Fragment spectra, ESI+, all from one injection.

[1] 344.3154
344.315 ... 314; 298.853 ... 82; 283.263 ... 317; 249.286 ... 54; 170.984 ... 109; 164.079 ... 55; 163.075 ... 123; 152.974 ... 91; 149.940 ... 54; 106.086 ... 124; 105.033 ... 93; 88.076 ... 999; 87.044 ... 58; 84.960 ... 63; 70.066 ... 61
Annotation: [M+H]+ of C20H41NO3; a weak lead is N,N-bis(2-hydroxyethyl)hexadecanamide, CCCCCCCCCCCCCCCC(=O)N(CCO)CCO or something close to it. Elutes at 6.3 min.
Chance of each structure for C20H41NO3 [M+H]+: N,N-bis(2-hydroxyethyl)hexadecanamide, CCCCCCCCCCCCCCCC(=O)N(CCO)CCO (0.39); 2-(2-hydroxyethylamino)ethyl hexadecanoate, CCCCCCCCCCCCCCCC(=O)OCCNCCO (in silico) (0.05); none of these (0.56)
Assigned peaks: 70.066: C4H8N+; 87.044: C4H7O2+; 88.076: C4H10NO+; 106.086: C4H12NO2+; 283.263: C18H35O2+ (C2H7NO lost); 344.315: precursor

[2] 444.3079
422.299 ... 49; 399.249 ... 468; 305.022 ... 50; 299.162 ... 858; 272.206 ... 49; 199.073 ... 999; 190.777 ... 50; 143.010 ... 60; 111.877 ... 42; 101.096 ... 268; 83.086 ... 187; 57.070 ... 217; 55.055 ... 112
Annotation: C20H47NO7P+; most likely C20H43O7P as [M+NH4]+. No structure assigned. Elutes at 6.4 min.
Assigned peaks: 55.055: C4H7+; 57.070: C4H9+; 83.086: C6H11+; 101.096: C6H13O+; 143.010: C2H8O5P+; 199.073: C6H16O5P+; 299.162: C12H28O6P+; 399.249: C18H40O7P+ (C2H7N lost)

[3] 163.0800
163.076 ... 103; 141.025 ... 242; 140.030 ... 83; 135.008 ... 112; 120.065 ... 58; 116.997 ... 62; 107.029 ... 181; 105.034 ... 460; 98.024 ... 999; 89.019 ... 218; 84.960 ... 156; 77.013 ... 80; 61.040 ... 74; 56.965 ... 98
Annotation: Not annotated. Elutes at 6.5 min.

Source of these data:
Organism: Homo sapiens
MS platform: Q Exactive
Preparation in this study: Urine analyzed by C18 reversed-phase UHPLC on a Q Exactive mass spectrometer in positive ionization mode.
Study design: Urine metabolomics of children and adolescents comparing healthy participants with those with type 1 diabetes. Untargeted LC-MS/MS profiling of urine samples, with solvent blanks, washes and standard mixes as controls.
Method: C18 RP-UHPLC positive mode, Q Exactive
Clinical group: healthy
Material: urine
Study: SEED Grants - - Urine
Keywords: GNPS, Urine, SEED Grants, Metabolomics
